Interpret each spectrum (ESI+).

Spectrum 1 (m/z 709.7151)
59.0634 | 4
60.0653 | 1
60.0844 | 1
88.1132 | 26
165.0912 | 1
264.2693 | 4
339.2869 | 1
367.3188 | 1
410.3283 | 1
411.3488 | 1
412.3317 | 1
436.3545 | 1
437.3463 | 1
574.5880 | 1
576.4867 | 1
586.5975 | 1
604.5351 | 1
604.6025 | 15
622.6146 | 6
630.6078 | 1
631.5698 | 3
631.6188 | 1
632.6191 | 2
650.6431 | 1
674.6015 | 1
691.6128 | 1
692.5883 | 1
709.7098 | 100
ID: Small ions: 88.1132 C5H14N+. Candidate ion formulas, none certain: C45H93N2O3+, score 0.09. Observed at 8.5 min.

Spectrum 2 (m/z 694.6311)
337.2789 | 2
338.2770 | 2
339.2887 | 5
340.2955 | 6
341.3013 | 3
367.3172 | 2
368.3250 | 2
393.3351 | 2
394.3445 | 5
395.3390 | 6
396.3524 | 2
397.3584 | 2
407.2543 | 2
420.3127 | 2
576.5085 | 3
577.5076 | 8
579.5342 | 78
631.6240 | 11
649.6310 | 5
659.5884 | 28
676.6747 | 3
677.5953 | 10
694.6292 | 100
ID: Candidate ion formulas, none certain: C43H84NO5+, score 0.22. Observed at 8.5 min.

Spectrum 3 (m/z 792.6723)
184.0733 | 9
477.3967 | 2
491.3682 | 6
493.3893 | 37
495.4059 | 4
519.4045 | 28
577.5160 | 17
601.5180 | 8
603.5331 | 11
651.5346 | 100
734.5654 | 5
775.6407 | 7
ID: Best ion formula, uncertain: C48H90NO7+. Observed at 8.5 min.

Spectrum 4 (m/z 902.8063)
184.0735 | 20 C5H15NO4P+
293.2107 | 3
575.5033 | 7
603.4570 | 11
605.4769 | 4
629.4791 | 5
631.4927 | 11
815.6991 | 100 C47H96N2O6P+ (loss of C5H13N)
867.7076 | 4
885.7211 | 5
ID: Best ion formula, uncertain: C52H109N3O6P+. Confidence 0.71. Observed at 8.5 min.

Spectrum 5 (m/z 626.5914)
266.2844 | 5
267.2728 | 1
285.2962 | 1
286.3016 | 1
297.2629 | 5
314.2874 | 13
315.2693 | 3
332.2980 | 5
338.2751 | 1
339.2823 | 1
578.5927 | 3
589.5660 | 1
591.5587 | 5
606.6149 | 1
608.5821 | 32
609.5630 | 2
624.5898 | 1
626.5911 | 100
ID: Mass differences fit H2O to 608.5821. Candidate ion formulas, none certain: C39H80NO2S+, score 0.12. Observed at 8.6 min.

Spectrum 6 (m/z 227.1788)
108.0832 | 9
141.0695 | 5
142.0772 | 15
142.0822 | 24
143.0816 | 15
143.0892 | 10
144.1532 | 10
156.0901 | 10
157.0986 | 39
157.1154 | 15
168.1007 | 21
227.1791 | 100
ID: Best ion formula, uncertain: C17H23+. Much of the strong signal is not assigned to this ion. Observed at 8.6 min.

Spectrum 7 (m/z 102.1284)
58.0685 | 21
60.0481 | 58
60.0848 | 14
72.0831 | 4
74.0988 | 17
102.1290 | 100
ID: Best ion formula, uncertain: C6H16N+. Much of the strong signal is not assigned to this ion. Observed at 8.7 min.

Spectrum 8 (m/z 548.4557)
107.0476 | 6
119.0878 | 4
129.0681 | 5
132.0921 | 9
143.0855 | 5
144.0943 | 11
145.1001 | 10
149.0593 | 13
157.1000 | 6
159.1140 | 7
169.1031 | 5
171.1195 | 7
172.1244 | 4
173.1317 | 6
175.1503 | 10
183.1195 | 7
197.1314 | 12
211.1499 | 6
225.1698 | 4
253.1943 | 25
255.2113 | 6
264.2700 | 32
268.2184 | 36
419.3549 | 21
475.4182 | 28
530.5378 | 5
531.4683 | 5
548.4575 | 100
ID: Small ions: 143.0855 C11H11+. Observed at 8.7 min.

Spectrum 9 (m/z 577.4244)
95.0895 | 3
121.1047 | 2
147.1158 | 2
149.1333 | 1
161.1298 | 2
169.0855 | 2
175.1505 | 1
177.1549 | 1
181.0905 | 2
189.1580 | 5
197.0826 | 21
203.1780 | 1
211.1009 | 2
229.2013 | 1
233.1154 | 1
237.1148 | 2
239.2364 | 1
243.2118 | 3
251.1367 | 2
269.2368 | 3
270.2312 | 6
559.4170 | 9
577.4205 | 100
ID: Mass differences fit H2O to 559.4170. Small ions: 149.1333 C11H17+. Observed at 8.9 min.

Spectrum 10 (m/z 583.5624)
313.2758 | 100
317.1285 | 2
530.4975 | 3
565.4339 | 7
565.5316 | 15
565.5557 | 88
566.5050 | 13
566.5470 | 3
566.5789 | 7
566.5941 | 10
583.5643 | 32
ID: Candidate ion formulas, none certain: C37H75O4+, score 0.87. The first would be C37H74O4 as [M+H]+. If C37H75O4+: assigned ions: 565.5557 C37H73O3+, 313.2758 C19H37O3+. Observed at 8.9 min.

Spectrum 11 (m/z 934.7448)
339.2898 | 8 C21H39O3+
494.3910 | 6
534.4236 | 8
535.4302 | 7
573.4899 | 12 C37H65O4+
575.5051 | 12
589.4816 | 62
599.5059 | 10 C39H67O4+
601.5203 | 8
603.5344 | 37
604.5350 | 14
605.5383 | 16
613.4797 | 13
615.5005 | 9
616.5005 | 13
617.5144 | 64
621.4946 | 8
623.4926 | 11
635.5097 | 15
637.4836 | 20
647.5021 | 14 C41H68NaO4+
649.5211 | 12
661.4802 | 8 C41H66NaO5+
852.7022 | 6 C52H95NNaO6+ (loss of C5H6O)
881.7583 | 19 C57H101O6+ (loss of NNaO)
899.7654 | 100
917.7233 | 55 C57H98NaO7+ (loss of NH3)
917.7890 | 13
ID: Best ion formula, uncertain: C57H101NNaO7+. This ion alone may not settle the call. Confidence 0.57. Observed at 8.9 min.

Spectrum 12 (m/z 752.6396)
74.0971 | 3
88.1121 | 4 C5H14N+
102.1297 | 7
103.1304 | 3
361.2822 | 3
389.3026 | 3
392.2957 | 4 C27H38NO+
521.4513 | 3
549.4866 | 7 C35H65O4+
577.5214 | 100 C37H69O4+
611.5385 | 3
633.6419 | 5
635.6391 | 3
711.3838 | 33
717.5956 | 2
735.5972 | 3
735.6282 | 3
ID: Best ion formula, uncertain: C45H86NO7+. This ion alone may not settle the call. Confidence 0.65. Observed at 9.0 min.

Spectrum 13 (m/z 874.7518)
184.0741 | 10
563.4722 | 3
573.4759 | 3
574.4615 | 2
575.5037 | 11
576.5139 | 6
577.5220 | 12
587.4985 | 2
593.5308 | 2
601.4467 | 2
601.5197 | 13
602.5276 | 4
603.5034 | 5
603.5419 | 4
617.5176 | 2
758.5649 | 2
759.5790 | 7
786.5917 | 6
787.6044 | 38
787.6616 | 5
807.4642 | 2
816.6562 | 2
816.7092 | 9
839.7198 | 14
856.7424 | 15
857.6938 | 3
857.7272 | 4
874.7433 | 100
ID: Mass differences fit H2O to 856.7424, H2O + NH3 to 839.7198. Observed at 9.0 min.

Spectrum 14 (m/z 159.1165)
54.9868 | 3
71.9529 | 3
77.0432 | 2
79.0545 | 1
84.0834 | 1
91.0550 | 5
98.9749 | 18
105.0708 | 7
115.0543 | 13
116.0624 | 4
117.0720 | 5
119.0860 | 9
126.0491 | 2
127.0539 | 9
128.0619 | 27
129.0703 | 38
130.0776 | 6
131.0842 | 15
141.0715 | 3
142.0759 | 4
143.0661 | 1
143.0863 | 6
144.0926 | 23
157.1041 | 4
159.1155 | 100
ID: Mass differences fit C5H8 to 91.0550. Candidate ion formulas, none certain: C12H15+, score 0.92. If C12H15+: main product ions: 143.0863 C11H11+, 129.0703 C10H9+, 119.0860 C9H11+, 115.0543 C9H7+, 105.0708 C8H9+, 91.0550 C7H7+. Observed at 9.0 min.

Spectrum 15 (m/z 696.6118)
265.2491 | 2
369.3492 | 2
395.3158 | 16 C24H43O4+
397.3306 | 32 C24H45O4+
409.3332 | 2 C25H45O4+
423.3470 | 33 C26H47O4+
549.4993 | 1
563.5100 | 1
577.5198 | 36 C37H69O4+
581.5437 | 6
591.5416 | 2
605.5491 | 11 C39H73O4+ (loss of C3H9NO2)
661.5858 | 1
661.6074 | 3
678.6713 | 4
696.6134 | 100 C42H82NO6+ precursor
ID: Best ion formula, uncertain: C42H82NO6+. Observed at 9.1 min.

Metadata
Run details: run type: pooled QC; method: positive mode
Dataset: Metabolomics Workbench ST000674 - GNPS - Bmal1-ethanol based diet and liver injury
Keywords: Metabolomics Workbench, ST000674, MS analysis
